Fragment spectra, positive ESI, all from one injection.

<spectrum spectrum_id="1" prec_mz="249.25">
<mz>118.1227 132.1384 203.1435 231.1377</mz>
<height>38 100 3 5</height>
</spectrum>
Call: Unassigned. RT 24.6 min.

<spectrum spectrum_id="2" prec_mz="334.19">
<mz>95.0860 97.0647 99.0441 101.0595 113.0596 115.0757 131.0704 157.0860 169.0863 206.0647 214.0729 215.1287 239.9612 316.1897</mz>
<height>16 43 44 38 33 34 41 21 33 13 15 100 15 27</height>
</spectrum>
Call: Fragments with one fitting formula: 169.0863 C9H13O3+, 157.0860 C8H13O3+, 131.0704 C6H11O3+, 115.0757 C6H11O2+, 113.0596 C6H9O2+, 101.0595 C5H9O2+, 99.0441 C5H7O2+, 97.0647 C6H9O+, 95.0860 C7H11+. RT 24.6 min.

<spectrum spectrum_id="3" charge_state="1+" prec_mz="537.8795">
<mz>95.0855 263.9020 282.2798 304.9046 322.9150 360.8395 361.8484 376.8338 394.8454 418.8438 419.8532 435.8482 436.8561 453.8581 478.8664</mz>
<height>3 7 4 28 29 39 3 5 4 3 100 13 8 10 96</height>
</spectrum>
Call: Reads as inorganic or metal-containing ion. RT 24.7 min.

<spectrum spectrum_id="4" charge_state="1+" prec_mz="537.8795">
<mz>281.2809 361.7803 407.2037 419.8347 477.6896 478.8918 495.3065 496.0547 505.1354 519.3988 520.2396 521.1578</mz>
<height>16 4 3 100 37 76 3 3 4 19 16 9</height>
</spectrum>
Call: Reads as inorganic or metal-containing ion. This scan alone may not settle the call. RT 24.7 min.

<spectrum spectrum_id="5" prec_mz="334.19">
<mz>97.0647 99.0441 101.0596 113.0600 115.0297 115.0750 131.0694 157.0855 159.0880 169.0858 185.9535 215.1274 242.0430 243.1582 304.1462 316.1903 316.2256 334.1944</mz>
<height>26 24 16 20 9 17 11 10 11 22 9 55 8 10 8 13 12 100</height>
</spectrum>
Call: Fragments with one fitting formula: 115.0750 C6H11O2+, 113.0600 C6H9O2+, 101.0596 C5H9O2+, 99.0441 C5H7O2+, 97.0647 C6H9O+. RT 24.8 min.

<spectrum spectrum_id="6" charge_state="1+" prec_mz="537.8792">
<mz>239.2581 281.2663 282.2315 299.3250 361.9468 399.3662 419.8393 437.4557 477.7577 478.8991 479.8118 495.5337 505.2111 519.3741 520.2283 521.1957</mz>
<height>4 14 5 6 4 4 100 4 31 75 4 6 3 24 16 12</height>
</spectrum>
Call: Reads as inorganic or metal-containing ion. This scan alone may not settle the call. RT 24.9 min.

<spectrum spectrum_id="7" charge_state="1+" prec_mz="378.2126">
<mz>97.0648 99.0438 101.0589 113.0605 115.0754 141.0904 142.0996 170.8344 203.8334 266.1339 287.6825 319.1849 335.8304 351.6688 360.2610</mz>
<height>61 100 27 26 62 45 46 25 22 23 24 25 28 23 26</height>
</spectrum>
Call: Fragments with one fitting formula: 115.0754 C6H11O2+, 99.0438 C5H7O2+, 97.0648 C6H9O+. RT 25.0 min.

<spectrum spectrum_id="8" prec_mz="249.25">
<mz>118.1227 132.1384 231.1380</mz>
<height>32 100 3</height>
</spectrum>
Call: No annotation. RT 25.0 min.

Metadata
Acquired on: LTQ Velos ETD
Study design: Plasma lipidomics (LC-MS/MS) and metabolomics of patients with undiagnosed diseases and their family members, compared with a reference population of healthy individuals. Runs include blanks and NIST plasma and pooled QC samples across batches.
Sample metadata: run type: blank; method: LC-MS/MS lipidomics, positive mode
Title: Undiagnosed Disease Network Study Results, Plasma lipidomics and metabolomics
